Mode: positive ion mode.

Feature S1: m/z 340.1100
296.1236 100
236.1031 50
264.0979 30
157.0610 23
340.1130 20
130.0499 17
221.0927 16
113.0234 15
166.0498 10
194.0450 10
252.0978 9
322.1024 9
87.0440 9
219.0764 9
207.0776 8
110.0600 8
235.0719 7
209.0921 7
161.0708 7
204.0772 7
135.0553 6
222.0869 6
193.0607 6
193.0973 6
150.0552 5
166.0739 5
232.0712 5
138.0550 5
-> By mass alone: 157.0610 C6H9N2O3+, 130.0499 C5H8NO3+, 113.0234 C5H5O3+. No formula scored well. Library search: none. RT = 0.6 min

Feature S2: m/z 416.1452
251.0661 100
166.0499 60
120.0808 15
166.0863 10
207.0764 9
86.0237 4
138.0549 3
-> Assigned ions: 251.0661 C11H11N2O5+, 166.0863 C9H12NO2+, 166.0499 C8H8NO3+, 120.0808 C8H10N+. Ion C20H22N3O7+, likely [M+H]+ of C20H21N3O7; structure open. RT = 0.6 min

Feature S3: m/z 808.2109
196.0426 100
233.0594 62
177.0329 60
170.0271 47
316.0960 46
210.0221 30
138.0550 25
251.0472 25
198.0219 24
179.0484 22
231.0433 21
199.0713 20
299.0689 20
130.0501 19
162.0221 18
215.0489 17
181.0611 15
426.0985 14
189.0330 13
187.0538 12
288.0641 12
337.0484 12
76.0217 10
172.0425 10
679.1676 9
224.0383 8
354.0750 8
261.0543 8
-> By mass alone: 138.0550 C7H8NO2+, 130.0501 C5H8NO3+. No formula scored well. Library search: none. RT = 0.6 min

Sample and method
Organism: Zea mays
Instrument: Q-Exactive
Preparation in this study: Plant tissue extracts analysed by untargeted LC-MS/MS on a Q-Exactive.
Run details: material: sprout; treatment: uninoculated control; time: time point T4
Data set: Corn Time Laps II
